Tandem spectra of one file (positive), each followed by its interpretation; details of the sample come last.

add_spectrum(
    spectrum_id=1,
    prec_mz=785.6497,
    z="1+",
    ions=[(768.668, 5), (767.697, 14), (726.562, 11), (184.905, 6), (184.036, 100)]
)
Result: Tentatively the lipid SM 40:2;O2 (C45H89N2O6P, [M+H]+). A better scan would help confirm this. (p = 0.69). tR 21.8 min.
Fragment ions: 184.036: C4H11NO5P+

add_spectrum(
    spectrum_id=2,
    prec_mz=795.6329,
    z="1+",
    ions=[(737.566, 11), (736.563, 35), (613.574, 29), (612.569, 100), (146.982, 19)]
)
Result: C44H89N2NaO6P+; most likely C44H89N2O6P as [M+Na]+. No structure assigned. Class: Sphingolipids. (p = 0.78). tR 22.6 min.
Fragment ions: 146.982: C2H5NaO4P+; 736.563: C41H80NNaO6P+ (loss of C3H9N)

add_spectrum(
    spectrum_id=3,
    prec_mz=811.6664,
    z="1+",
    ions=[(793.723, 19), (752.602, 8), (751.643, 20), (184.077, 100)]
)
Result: Best ion formula, uncertain: C47H92N2O6P+. A better scan would help confirm this. tR 22.4 min.

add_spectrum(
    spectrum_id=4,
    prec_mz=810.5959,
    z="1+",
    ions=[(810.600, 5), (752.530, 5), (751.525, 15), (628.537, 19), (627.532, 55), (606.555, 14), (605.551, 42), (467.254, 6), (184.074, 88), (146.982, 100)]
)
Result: Composition C44H86NNaO8P+; not identified further. A better scan would help confirm this. (p = 0.93). tR 21.9 min.
Fragment ions: 146.982: C2H5NaO4P+; 467.254: C23H41NaO6P+; 605.551: C39H73O4+; 751.525: C41H77NaO8P+ (loss of C3H9N); 810.600: C44H86NNaO8P+ precursor

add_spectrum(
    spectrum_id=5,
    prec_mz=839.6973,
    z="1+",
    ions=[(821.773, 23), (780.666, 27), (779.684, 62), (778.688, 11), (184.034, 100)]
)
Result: Best ion formula, uncertain: C49H96N2O6P+. A better scan would help confirm this. Some main peaks are unassigned, so the spectrum may be mixed. tR 23.2 min.

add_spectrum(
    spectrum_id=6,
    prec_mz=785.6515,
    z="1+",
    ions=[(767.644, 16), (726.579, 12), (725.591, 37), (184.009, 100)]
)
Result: Best ion formula, uncertain: C45H90N2O6P+. A better scan would help confirm this. tR 22.5 min.

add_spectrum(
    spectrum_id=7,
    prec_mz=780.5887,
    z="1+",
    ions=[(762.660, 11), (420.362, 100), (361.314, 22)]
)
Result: Best ion formula, uncertain: C45H83NO7P+. Class: Glycerophospholipids. A better scan would help confirm this. (p = 0.88). tR 23.0 min.

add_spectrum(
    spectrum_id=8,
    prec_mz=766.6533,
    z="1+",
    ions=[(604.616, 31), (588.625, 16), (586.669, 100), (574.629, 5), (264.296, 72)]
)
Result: Composition C46H88NO7+; not identified further. A better scan would help confirm this. Some main peaks are unassigned, so the spectrum may be mixed. tR 23.4 min.

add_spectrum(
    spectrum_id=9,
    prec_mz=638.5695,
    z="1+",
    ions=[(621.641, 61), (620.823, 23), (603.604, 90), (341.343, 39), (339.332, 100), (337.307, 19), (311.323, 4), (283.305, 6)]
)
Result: Best ion formula, uncertain: C39H76NO5+. A better scan would help confirm this. Some main peaks are unassigned, so the spectrum may be mixed. tR 23.3 min.

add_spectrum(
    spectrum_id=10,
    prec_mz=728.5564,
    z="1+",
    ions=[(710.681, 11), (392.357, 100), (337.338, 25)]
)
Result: Composition C41H79NO7P+; not identified further. Class: Glycerophospholipids. A better scan would help confirm this. (p = 0.94). tR 21.9 min.

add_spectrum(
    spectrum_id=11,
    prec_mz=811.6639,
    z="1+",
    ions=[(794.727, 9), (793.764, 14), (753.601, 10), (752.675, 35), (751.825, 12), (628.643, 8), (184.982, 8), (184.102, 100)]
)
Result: Likely the lipid SM 42:3;O2 (C47H91N2O6P, [M+H]+). A better scan would help confirm this. (p = 0.80). tR 22.0 min.

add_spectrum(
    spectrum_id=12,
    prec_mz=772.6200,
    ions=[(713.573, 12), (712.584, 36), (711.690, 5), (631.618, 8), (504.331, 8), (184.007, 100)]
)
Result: C44H87NO7P+; most likely C44H86NO7P as [M+H]+. No structure assigned. Class: Glycerophospholipids. A better scan would help confirm this. (p = 0.75). tR 22.7 min.

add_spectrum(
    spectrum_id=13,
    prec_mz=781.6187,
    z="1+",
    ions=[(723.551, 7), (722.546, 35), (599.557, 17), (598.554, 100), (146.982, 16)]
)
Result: C43H87N2NaO6P+; most likely C43H87N2O6P as [M+Na]+. No structure assigned. Class: Sphingolipids. (p = 0.90). tR 22.0 min.
Fragment ions: 146.982: C2H5NaO4P+; 722.546: C40H78NNaO6P+ (loss of C3H9N)

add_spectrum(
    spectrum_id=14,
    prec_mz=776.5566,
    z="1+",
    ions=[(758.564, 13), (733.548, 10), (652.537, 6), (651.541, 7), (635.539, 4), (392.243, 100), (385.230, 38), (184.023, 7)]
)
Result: Best ion formula, uncertain: C45H79NO7P+. A better scan would help confirm this. tR 21.5 min.

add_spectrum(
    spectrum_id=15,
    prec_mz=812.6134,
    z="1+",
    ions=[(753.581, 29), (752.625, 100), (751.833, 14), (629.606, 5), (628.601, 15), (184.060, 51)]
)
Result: Composition C46H87NO8P+; not identified further. A better scan would help confirm this. tR 21.8 min.

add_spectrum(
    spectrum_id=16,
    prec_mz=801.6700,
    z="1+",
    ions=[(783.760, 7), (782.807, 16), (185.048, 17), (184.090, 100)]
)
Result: Best ion formula, uncertain: C46H92N2O6P+. The selected precursor is its M+2 isotope peak. tR 22.7 min.

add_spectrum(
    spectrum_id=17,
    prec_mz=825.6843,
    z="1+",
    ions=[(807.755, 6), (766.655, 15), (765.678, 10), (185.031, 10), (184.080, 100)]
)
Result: Best ion formula, uncertain: C48H94N2O6P+. A better scan would help confirm this. tR 22.8 min.

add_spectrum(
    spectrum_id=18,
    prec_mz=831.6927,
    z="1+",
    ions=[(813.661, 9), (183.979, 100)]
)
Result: C47H96N2O7P+; most likely C47H95N2O7P as [M+H]+. No structure assigned. A better scan would help confirm this. (p = 0.78). tR 22.4 min.

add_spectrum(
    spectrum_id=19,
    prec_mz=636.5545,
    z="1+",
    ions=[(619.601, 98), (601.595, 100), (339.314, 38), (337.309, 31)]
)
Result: Likely inorganic or metal-containing ion. (p = 0.80). tR 22.4 min.

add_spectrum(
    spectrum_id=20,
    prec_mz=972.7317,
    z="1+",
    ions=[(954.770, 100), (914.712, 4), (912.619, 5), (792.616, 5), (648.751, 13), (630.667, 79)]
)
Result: Composition C54H102NO13+; not identified further. A better scan would help confirm this. tR 22.9 min.

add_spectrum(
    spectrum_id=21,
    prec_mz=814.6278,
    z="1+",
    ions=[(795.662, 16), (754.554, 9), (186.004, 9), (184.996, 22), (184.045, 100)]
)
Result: Best ion formula, uncertain: C46H89NO8P+. A better scan would help confirm this. tR 22.0 min.

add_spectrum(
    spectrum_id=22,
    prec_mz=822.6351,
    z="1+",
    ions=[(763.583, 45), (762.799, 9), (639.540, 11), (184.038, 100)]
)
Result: Likely the lipid PC O-40:5 (C48H88NO7P, [M+H]+). A better scan would help confirm this. (p = 0.77). tR 21.6 min.
Fragment ions: 184.038: C11H6NO2+

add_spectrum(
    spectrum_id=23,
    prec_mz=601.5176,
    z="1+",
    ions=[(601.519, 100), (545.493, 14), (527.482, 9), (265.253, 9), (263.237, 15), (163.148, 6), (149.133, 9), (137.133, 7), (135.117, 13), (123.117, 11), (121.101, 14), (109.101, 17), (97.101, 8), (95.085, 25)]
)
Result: Best ion formula, uncertain: C39H69O4+. (p = 0.85). tR 22.3 min.
Fragment ions: 95.085: C7H11+; 97.101: C7H13+; 109.101: C8H13+; 121.101: C9H13+; 123.117: C9H15+; 135.117: C10H15+; 137.133: C10H17+; 149.133: C11H17+; 163.148: C12H19+; 263.237: C18H31O+; 265.253: C18H33O+; 527.482: C36H63O2+ (loss of C3H6O2); 545.493: C36H65O3+ (loss of C3H4O); 601.519: C39H69O4+ precursor

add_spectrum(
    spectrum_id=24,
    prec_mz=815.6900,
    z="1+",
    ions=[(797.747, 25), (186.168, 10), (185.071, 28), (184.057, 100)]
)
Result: Best ion formula, uncertain: C47H94N2O6P+. The selected precursor is its M+2 isotope peak. tR 23.2 min.

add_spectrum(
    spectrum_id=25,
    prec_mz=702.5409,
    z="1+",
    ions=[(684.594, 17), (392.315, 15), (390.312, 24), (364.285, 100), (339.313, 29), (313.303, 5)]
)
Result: Tentatively the lipid PE 34:0 (C39H78NO8P, [M+H-H2O]+). (p = 0.61). tR 21.7 min.
Fragment ions: 364.285: C22H38NO3+; 390.312: C21H45NO3P+; 392.315: C24H42NO3+

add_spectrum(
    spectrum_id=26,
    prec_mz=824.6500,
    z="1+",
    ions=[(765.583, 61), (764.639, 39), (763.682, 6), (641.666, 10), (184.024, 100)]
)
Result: Best ion formula, uncertain: C48H91NO7P+. A better scan would help confirm this. tR 22.6 min.

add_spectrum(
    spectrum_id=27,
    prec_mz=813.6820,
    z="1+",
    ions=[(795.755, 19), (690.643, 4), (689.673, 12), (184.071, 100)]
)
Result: Composition C47H94N2O6P+; not identified further. tR 22.8 min.

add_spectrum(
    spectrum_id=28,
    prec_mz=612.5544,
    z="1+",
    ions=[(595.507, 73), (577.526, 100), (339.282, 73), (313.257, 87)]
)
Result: Composition C37H74NO5+; not identified further. Some main peaks are unassigned, so the spectrum may be mixed. tR 23.1 min.

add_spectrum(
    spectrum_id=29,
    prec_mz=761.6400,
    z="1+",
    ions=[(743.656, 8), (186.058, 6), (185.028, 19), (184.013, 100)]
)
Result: Best ion formula, uncertain: C43H88N2O6P+. The selected precursor is its M+2 isotope peak. (p = 0.55). tR 22.1 min.

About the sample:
Instrument: LTQ Velos ETD
Sample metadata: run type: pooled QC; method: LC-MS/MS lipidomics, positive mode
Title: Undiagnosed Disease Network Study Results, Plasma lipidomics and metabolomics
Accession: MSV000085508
